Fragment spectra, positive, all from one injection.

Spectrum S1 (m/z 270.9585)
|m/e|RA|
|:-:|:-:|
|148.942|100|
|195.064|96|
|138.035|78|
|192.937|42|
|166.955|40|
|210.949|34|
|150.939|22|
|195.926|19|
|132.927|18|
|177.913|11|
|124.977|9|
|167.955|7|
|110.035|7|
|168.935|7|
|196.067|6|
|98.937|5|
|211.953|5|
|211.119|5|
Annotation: Likely inorganic or metal-containing ion. Retention time: 1.4 min.

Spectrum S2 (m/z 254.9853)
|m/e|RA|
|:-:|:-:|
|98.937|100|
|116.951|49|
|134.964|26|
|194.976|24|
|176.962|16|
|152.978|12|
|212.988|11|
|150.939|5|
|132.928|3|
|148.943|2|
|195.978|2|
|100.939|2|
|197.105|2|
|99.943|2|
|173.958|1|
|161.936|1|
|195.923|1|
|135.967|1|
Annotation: Likely inorganic or metal-containing ion. Retention time: 1.3 min.

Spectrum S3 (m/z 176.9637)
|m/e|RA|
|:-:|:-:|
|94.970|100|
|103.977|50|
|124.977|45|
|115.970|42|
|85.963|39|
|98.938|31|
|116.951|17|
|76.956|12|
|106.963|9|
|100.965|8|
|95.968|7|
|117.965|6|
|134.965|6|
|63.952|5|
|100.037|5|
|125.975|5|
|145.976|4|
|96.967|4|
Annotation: Likely inorganic or metal-containing ion. Retention time: 1.6 min.

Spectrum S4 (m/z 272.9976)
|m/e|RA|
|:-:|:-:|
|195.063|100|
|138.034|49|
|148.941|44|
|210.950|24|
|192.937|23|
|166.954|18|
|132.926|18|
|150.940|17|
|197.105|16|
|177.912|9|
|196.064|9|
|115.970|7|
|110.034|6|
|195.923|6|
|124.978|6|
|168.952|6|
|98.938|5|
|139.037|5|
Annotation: Formula: undetermined. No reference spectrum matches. Retention time: 1.6 min.

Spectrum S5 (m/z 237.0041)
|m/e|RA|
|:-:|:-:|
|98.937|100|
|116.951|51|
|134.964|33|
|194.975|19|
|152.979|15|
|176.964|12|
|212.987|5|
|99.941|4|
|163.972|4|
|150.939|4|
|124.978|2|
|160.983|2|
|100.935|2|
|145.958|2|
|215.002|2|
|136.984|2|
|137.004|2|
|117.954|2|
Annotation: Likely inorganic or metal-containing ion. Retention time: 1.5 min.

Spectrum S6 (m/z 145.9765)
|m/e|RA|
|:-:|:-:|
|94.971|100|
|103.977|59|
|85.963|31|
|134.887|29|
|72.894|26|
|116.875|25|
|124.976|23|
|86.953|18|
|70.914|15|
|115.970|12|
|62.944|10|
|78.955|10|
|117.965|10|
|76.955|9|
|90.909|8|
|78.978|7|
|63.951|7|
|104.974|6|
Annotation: Likely inorganic or metal-containing ion. Retention time: 1.3 min.

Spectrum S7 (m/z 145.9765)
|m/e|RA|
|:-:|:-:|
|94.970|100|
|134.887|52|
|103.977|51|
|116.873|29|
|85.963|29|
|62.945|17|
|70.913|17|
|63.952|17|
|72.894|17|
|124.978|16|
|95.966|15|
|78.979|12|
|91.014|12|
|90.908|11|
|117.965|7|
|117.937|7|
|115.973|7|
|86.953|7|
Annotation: Likely inorganic or metal-containing ion. Retention time: 1.2 min.

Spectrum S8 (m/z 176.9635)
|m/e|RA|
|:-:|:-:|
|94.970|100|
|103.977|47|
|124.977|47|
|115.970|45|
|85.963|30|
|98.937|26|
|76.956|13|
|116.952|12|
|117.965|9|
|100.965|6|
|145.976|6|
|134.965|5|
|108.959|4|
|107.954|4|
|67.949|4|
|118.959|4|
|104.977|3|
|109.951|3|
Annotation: Likely inorganic or metal-containing ion. Retention time: 1.5 min.

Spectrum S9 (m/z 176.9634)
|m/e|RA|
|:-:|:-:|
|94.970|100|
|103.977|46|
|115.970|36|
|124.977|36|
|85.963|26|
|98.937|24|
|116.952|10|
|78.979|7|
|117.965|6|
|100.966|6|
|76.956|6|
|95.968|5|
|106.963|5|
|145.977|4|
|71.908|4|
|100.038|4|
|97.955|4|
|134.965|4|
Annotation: Likely inorganic or metal-containing ion. Retention time: 1.0 min.

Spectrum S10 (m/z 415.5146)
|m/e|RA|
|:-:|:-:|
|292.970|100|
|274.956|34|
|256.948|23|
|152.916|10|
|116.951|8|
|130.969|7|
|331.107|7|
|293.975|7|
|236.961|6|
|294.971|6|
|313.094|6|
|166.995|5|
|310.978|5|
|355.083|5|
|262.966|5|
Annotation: Likely inorganic or metal-containing ion. Retention time: 1.5 min.

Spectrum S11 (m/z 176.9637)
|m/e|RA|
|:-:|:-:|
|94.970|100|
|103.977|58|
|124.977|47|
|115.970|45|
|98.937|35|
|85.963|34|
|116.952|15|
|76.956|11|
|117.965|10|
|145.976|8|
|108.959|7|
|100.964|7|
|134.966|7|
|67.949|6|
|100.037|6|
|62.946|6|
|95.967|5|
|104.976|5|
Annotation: Likely inorganic or metal-containing ion. Retention time: 1.6 min.

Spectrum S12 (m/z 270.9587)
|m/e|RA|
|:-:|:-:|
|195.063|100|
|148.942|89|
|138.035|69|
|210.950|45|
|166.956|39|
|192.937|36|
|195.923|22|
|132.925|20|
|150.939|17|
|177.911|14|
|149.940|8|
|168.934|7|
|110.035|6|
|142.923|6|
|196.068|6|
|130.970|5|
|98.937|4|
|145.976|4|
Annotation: Likely inorganic or metal-containing ion. Retention time: 1.4 min.

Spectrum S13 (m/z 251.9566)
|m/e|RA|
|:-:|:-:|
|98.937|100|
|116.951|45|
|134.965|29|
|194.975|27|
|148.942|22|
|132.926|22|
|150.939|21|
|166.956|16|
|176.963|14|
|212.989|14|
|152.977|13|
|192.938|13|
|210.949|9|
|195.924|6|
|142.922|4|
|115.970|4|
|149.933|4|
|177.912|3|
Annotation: Likely inorganic or metal-containing ion. Retention time: 1.5 min.

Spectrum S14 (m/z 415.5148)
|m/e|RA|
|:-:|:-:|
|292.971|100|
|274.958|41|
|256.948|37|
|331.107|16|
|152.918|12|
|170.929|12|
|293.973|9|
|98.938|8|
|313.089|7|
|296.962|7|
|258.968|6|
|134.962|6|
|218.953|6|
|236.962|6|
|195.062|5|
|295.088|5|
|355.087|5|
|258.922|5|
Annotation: Likely inorganic or metal-containing ion. Retention time: 1.4 min.

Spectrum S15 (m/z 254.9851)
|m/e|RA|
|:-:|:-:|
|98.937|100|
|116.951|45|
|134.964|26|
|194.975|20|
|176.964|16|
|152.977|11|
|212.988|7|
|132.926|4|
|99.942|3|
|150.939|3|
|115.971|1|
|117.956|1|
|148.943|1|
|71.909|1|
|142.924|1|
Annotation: Likely inorganic or metal-containing ion. Retention time: 1.3 min.

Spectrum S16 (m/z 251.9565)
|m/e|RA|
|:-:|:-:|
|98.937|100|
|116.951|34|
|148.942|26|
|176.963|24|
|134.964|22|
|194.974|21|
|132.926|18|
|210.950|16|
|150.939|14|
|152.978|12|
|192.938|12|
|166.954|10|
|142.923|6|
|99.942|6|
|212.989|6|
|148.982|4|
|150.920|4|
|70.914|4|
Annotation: Likely inorganic or metal-containing ion. Retention time: 1.4 min.

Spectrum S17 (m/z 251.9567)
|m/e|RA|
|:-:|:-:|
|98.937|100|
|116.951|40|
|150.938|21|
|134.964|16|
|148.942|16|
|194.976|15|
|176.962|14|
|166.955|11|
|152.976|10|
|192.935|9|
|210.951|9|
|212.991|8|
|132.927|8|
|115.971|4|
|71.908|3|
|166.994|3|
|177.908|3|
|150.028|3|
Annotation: Likely inorganic or metal-containing ion. Retention time: 1.4 min.

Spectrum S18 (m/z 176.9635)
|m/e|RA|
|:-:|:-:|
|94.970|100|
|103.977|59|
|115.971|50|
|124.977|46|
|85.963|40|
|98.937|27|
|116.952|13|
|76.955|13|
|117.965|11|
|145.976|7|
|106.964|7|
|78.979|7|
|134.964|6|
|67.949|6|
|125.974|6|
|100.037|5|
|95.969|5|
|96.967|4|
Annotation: Likely inorganic or metal-containing ion. Retention time: 1.0 min.

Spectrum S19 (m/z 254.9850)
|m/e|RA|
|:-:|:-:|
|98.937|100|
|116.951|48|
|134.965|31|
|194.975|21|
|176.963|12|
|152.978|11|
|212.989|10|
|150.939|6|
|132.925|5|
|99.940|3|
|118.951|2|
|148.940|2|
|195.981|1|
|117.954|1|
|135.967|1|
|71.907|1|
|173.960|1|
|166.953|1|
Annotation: Likely inorganic or metal-containing ion. Retention time: 1.3 min.

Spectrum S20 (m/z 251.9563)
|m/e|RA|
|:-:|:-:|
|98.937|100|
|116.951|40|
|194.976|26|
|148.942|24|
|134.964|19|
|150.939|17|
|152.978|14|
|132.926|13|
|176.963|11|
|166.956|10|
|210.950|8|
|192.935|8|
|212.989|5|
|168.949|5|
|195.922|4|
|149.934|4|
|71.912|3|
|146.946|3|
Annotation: Likely inorganic or metal-containing ion. Retention time: 1.4 min.

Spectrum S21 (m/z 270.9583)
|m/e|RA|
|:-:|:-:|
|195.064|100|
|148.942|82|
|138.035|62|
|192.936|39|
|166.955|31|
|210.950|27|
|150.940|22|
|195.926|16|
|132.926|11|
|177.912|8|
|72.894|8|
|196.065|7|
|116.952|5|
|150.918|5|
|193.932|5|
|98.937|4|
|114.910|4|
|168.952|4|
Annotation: Likely inorganic or metal-containing ion. Retention time: 1.6 min.

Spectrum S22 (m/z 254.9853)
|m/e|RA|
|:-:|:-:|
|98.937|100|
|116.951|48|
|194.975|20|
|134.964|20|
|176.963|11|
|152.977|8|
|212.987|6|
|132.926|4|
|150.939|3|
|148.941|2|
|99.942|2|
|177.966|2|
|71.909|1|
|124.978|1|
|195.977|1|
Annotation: Likely inorganic or metal-containing ion. Retention time: 1.2 min.

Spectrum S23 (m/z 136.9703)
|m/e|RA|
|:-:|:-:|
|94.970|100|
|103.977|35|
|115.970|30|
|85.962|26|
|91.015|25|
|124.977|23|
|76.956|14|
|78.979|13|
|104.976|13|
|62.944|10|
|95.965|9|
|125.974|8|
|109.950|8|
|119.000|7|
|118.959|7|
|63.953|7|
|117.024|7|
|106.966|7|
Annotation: Likely inorganic or metal-containing ion. Retention time: 1.1 min.

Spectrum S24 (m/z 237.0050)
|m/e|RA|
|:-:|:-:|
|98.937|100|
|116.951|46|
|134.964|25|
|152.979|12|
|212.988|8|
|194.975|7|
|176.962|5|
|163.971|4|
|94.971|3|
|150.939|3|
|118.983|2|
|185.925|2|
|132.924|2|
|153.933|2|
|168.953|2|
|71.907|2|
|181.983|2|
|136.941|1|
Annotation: Likely inorganic or metal-containing ion. Retention time: 1.5 min.

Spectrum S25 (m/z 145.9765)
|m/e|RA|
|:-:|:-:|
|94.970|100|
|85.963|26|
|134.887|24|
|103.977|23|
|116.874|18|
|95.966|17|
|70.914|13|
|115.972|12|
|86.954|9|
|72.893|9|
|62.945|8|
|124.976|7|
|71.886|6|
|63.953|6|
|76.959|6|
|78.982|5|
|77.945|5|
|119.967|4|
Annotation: Likely inorganic or metal-containing ion. Retention time: 1.3 min.

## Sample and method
Acquired on: impact HD
Sample metadata: run type: blank
Title: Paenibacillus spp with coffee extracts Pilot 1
